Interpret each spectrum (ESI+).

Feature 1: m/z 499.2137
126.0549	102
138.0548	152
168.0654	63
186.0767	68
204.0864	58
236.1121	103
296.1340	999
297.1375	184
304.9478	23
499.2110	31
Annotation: Low-mass fragments fit 168.0654 C8H10NO3+, 138.0548 C7H8NO2+, 126.0549 C6H8NO2+. tR 2.6 min.

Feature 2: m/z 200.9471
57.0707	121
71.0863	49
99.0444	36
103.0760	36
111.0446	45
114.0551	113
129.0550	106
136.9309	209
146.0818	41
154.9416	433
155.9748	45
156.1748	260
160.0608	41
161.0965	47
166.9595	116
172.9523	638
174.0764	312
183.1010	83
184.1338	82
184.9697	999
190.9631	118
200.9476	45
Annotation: Unknown. tR 2.6 min.

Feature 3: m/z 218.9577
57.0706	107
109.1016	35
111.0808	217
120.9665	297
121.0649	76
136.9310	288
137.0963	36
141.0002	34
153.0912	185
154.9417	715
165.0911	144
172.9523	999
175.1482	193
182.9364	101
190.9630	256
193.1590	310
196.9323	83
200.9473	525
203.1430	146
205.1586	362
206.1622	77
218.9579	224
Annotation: Unknown. tR 2.6 min.

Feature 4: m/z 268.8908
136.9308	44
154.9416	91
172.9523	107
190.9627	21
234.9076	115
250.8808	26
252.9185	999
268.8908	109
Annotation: Reads as inorganic or metal-containing ion. tR 2.6 min.

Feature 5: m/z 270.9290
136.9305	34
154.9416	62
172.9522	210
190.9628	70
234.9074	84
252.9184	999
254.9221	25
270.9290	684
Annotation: Reads as inorganic or metal-containing ion. tR 2.6 min.

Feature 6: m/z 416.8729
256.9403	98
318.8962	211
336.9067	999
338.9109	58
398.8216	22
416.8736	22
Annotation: Reads as inorganic or metal-containing ion. tR 2.7 min.

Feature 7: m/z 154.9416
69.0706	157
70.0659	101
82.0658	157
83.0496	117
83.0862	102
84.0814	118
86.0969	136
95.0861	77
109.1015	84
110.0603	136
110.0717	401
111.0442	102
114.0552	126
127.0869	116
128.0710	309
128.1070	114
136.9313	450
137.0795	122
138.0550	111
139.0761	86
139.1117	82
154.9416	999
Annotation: No confident match or formula. tR 2.7 min.

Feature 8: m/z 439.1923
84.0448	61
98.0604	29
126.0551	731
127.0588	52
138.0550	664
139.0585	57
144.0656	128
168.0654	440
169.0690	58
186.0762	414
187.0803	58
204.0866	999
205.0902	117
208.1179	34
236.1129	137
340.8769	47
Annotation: Low-mass fragments fit 168.0654 C8H10NO3+, 144.0656 C6H10NO3+, 138.0550 C7H8NO2+, 126.0551 C6H8NO2+, 84.0448 C4H6NO+. tR 2.7 min.

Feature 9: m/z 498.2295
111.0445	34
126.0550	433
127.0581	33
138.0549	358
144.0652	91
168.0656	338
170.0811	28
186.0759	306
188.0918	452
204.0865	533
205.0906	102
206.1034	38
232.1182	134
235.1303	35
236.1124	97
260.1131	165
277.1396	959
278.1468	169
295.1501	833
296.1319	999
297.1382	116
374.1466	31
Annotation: Low-mass fragments fit 168.0656 C8H10NO3+, 144.0652 C6H10NO3+, 138.0549 C7H8NO2+, 126.0550 C6H8NO2+. tR 2.7 min.

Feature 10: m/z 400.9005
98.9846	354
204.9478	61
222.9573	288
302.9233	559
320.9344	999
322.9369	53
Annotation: Reads as inorganic or metal-containing ion. tR 2.7 min.

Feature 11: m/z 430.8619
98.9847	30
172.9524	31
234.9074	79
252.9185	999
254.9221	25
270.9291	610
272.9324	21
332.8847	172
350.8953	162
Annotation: Reads as inorganic or metal-containing ion. tR 2.7 min.

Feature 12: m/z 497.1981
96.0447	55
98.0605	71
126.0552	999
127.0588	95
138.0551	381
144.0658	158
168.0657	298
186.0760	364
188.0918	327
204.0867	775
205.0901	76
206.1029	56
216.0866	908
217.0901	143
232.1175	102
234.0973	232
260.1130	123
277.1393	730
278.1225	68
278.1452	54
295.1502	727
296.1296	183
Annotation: Low-mass fragments fit 168.0657 C8H10NO3+, 144.0658 C6H10NO3+, 138.0551 C7H8NO2+, 126.0552 C6H8NO2+, 98.0605 C5H8NO+, 96.0447 C5H6NO+. Ranked ion formulas (unconfirmed): C23H33N2O8S+, score 0.13. tR 2.7 min.

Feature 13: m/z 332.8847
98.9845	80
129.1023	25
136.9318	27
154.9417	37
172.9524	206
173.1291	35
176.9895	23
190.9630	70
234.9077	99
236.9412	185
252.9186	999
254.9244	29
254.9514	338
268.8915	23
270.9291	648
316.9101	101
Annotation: Reads as inorganic or metal-containing ion. tR 2.7 min.

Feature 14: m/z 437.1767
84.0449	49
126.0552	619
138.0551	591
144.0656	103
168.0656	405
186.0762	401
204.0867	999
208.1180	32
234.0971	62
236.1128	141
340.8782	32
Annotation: Ranked ion formulas (unconfirmed): C21H29N2O6S+, score 0.63. The first would be C21H28N2O6S as [M+H]+. Assuming C21H29N2O6S+: fragments: 236.1128 C9H18NO6+, 234.0971 C9H16NO6+, 204.0867 C8H14NO5+, 186.0762 C8H12NO4+, 168.0656 C8H10NO3+, 144.0656 C6H10NO3+, 138.0551 C7H8NO2+, 126.0552 C6H8NO2+, 84.0449 C4H6NO+. tR 2.7 min.

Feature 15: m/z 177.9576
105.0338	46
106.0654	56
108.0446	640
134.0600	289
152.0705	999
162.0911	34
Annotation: Unknown. tR 2.8 min.

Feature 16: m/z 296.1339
60.0452	218	C2H6NO+
69.0341	21
88.0763	126	C4H10NO+
110.0605	25
111.0443	175	C6H7O2+
128.0709	51	C6H10NO2+
129.0548	123	C6H9O3+
146.0815	58	C6H12NO3+
170.0815	67	C8H12NO3+
184.0193	473
185.0228	23
188.0917	999	C8H14NO4+
189.0953	134
206.1021	116	C8H16NO5+ (loss of C3H6O3)
232.1186	75	C10H18NO5+ (loss of CH2O2 + H2O)
236.1132	23
240.0817	105
267.8829	91
278.1238	377	C11H20NO7+ (loss of H2O)
279.1267	71
285.8935	67
296.1344	229	C11H22NO8+ (precursor)
Annotation: Best ion formula, uncertain: C11H22NO8+. tR 2.8 min.

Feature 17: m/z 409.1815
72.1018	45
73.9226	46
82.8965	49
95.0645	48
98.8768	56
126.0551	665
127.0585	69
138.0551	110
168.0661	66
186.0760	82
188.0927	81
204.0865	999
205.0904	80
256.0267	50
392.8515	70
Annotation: Low-mass fragments fit 168.0661 C8H10NO3+, 138.0551 C7H8NO2+, 126.0551 C6H8NO2+. tR 2.8 min.

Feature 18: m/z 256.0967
57.0707	28
98.9845	65
165.0695	33
176.9615	162
182.0965	546	C13H12N+ (loss of C2H2O3)
183.0998	104
192.0658	38
210.0913	424	C14H12NO+ (loss of CH2O2)
211.0945	86
212.0911	39
215.9112	67
228.1018	999	C14H14NO2+ (loss of CO)
229.1052	238
230.1065	29
233.9218	45
238.9377	50
256.0964	30	C15H14NO3+ (precursor)
Annotation: Best ion formula, uncertain: C15H14NO3+. tR 2.8 min.

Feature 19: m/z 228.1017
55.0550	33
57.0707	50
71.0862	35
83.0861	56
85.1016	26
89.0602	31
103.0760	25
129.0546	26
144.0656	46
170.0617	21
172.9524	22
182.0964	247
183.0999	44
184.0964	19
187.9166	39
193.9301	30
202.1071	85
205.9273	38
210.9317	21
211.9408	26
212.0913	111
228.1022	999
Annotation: C14H14NO2+; most likely C14H13NO2 as [M+H]+. No structure assigned. tR 2.9 min.

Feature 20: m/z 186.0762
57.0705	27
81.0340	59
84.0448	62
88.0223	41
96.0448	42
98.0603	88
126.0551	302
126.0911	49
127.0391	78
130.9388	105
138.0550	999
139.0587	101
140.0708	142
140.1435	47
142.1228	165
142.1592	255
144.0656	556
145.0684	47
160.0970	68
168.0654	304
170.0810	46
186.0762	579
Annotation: Precursor loses H2O to 168.0654. Low-mass fragments fit 144.0656 C6H10NO3+, 140.0708 C7H10NO2+, 138.0550 C7H8NO2+, 127.0391 C6H7O3+, 126.0551 C6H8NO2+, 98.0603 C5H8NO+, 84.0448 C4H6NO+, 81.0340 C5H5O+. tR 2.9 min.

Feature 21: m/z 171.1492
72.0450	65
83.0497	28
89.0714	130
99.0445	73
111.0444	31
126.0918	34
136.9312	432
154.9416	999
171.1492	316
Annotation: Low-mass fragments fit 89.0714 C3H9N2O+, 72.0450 C3H6NO+. tR 2.9 min.

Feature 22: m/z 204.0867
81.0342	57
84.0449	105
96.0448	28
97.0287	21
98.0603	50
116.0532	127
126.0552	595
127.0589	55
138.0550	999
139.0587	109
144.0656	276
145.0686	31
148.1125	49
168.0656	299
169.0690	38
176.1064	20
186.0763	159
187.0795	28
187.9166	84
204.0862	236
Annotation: Low-mass fragments fit 144.0656 C6H10NO3+, 138.0550 C7H8NO2+, 126.0552 C6H8NO2+, 98.0603 C5H8NO+, 84.0449 C4H6NO+, 81.0342 C5H5O+. tR 2.9 min.

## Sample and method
Source: Clostridium difficile
Acquired on: UHPLC dionex 3000- qExactive Focus
Study design: Peptidoglycan muropeptide composition of Clostridium difficile 630Δerm and N-deacetylase mutants (pgdA, pgdB, csfV/pdaV, double and triple) was compared. The aim was to identify which enzymes N-deacetylate peptidoglycan, including complemented strains.
Strain: 630Δerm
Genotype: csfV ΔpgdA ΔpgdB triple mutant
Medium: sporulation medium
Material: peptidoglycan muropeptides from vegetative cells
Time: 6 h exponential growth
Data set: 2020 LCMS CdifficilePGs deacetylation
Keywords: N-deacetylase, Lysozyme, peptidoglycan
MassIVE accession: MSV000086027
